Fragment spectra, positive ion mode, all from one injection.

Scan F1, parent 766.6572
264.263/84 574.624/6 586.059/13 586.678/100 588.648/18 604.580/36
Tentative composition C46H88NO7+. Some main peaks are unassigned, so the spectrum may be mixed. Retention time: 1424 s.

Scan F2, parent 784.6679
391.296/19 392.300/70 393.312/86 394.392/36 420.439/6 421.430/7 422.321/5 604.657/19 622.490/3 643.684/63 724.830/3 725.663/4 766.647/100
Tentative composition C46H90NO8+. Retention time: 1424 s.

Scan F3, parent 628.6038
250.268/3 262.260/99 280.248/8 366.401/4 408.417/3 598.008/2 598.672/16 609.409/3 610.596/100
Precursor loses H2O to 610.596. Tentative composition C42H78NO2+. A better scan would help confirm this. Some main peaks are unassigned, so the spectrum may be mixed. Retention time: 1428 s.

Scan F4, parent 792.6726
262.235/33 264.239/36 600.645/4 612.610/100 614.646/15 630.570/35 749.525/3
Precursor loses C6H12O6 to 612.610. A weak lead: HexCer 42:2;O2, C48H91NO8, [M+H-H2O]+. A better scan would help confirm this. Estimated probability 0.57. Retention time: 1429 s.

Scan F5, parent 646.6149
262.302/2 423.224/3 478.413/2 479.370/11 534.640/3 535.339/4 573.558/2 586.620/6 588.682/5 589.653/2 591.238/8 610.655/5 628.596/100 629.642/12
Tentative composition C42H80NO3+. Retention time: 1430 s.

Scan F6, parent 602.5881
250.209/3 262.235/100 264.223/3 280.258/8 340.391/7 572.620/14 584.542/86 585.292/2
Composition C40H76NO2+; not identified further. A better scan would help confirm this. Some main peaks are unassigned, so the spectrum may be mixed. Retention time: 1433 s.

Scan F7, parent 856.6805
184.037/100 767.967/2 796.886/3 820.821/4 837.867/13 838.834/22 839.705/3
A weak lead: PE 44:2, C49H94NO8P, [M+H]+. Estimated probability 0.51. Retention time: 1434 s.

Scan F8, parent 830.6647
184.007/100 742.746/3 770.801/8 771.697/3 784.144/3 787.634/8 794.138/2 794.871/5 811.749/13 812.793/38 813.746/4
Tentative composition C47H93NO8P+. Retention time: 1434 s.

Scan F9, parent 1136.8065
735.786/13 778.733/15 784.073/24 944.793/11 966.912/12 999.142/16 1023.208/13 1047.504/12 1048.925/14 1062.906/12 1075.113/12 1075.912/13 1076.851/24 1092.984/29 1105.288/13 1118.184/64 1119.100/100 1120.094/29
Tentative composition C60H114NO18+. A better scan would help confirm this. Retention time: 1436 s.

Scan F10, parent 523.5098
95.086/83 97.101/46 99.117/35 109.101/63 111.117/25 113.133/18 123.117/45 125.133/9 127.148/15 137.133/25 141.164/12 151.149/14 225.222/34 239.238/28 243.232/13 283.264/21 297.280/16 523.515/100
Tentative composition C34H67O3+. Another ion of the same compound would help confirm this. Estimated probability 0.84. Retention time: 1436 s.

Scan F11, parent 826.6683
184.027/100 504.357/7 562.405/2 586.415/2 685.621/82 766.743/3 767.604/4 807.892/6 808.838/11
Tentative composition C48H93NO7P+. A better scan would help confirm this. Retention time: 1437 s.

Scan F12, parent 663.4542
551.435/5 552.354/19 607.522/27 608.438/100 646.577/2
[M+H]+ of C42H63O4P, probably Tris(2,4-di-tert-butylphenyl)phosphate, CC(C)(C)c1ccc(OP(=O)(Oc2ccc(C(C)(C)C)cc2C(C)(C)C)Oc2ccc(C(C)(C)C)cc2C(C)(C)C)c(C(C)(C)C)c1. Likely class: Organic phosphoric acids and derivatives. A better scan would help confirm this. Estimated probability 0.77. Retention time: 1437 s.
Chance of each structure for C42H63O4P [M+H]+: Tris(2,4-di-tert-butylphenyl)phosphate, CC(C)(C)c1ccc(OP(=O)(Oc2ccc(C(C)(C)C)cc2C(C)(C)C)Oc2ccc(C(C)(C)C)cc2C(C)(C)C)c(C(C)(C)C)c1, p=77% | other, p=23%

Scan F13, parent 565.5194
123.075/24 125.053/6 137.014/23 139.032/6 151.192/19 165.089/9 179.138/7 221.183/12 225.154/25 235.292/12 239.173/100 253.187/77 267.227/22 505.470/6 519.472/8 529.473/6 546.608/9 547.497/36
Composition C36H69O4+; not identified further. A better scan would help confirm this. Some main peaks are unassigned, so the spectrum may be mixed. Retention time: 1437 s.

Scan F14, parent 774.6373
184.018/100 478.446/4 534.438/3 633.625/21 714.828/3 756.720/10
Tentative composition C44H89NO7P+. A better scan would help confirm this. Some main peaks are unassigned, so the spectrum may be mixed. Retention time: 1438 s.

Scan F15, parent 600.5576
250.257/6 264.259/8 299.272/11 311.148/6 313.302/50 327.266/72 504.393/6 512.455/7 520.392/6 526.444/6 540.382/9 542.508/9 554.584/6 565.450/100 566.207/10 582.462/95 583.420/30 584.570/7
Tentative composition C36H74NO5+. A better scan would help confirm this. Some main peaks are unassigned, so the spectrum may be mixed. Retention time: 1438 s.

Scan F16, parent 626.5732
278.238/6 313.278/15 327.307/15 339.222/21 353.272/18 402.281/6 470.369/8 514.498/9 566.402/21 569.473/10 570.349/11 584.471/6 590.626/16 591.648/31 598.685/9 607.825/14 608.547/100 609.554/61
Tentative composition C38H76NO5+. A better scan would help confirm this. Retention time: 1439 s.

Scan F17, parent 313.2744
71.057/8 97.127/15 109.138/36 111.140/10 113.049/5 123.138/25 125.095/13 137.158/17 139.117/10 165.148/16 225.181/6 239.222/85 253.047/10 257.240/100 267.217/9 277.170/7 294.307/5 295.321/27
Composition C19H37O3+; not identified further. A better scan would help confirm this. Some main peaks are unassigned, so the spectrum may be mixed. Retention time: 1439 s.

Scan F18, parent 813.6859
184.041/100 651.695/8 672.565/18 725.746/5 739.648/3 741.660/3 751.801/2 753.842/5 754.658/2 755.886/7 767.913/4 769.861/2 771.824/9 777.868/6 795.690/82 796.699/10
Tentative composition C47H94N2O6P+. A better scan would help confirm this. Retention time: 1441 s.

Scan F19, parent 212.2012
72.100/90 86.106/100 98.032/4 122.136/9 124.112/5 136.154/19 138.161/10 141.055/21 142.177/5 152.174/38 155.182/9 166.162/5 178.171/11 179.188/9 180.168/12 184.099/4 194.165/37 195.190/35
Tentative composition C13H26NO+. Some main peaks are unassigned, so the spectrum may be mixed. Retention time: 1442 s.

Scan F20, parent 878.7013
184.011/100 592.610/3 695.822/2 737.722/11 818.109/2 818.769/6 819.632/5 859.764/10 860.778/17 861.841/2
Tentative composition C52H97NO7P+. A better scan would help confirm this. Some main peaks are unassigned, so the spectrum may be mixed. Retention time: 1447 s.

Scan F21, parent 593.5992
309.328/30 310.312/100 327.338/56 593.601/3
Likely CCCCCCCCCCCCCCCCCC(=O)NCCNC(=O)CCCCCCCCCCCCCCCCC or a close isomer (C38H76N2O2, [M+H]+). Likely class: Fatty Acyls. Estimated probability 0.75. Retention time: 1448 s.
Chance of each structure for C38H76N2O2 [M+H]+: CCCCCCCCCCCCCCCCCC(=O)NCCNC(=O)CCCCCCCCCCCCCCCCC, p=75% | other, p=25%

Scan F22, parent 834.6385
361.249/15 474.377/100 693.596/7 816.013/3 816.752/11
Composition C49H89NO7P+; not identified further. A better scan would help confirm this. Retention time: 1449 s.

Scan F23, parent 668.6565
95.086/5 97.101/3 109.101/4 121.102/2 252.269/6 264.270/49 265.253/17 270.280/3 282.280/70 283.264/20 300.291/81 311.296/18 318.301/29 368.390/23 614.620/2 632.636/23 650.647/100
Precursor loses H2O to 650.647, 2 H2O to 632.636. A weak lead: Cer 42:0;O3, C42H85NO4, [M+H]+. Estimated probability 0.53. Retention time: 1449 s.

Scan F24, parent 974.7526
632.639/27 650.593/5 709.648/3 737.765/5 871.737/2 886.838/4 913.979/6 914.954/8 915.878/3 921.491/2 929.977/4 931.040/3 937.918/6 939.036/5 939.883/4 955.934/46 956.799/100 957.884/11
Tentative composition C54H104NO13+. Some main peaks are unassigned, so the spectrum may be mixed. Retention time: 1451 s.

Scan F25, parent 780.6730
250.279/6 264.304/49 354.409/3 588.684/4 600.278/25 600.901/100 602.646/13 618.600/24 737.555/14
Tentative composition C47H90NO7+. Some main peaks are unassigned, so the spectrum may be mixed. Retention time: 1451 s.

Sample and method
Species: Homo sapiens
Mass spectrometer: LTQ Orbitrap Velos
Material: cells
Strain: HEK293T-ACE2
Treatment: mock infection
Time: 24 h
Data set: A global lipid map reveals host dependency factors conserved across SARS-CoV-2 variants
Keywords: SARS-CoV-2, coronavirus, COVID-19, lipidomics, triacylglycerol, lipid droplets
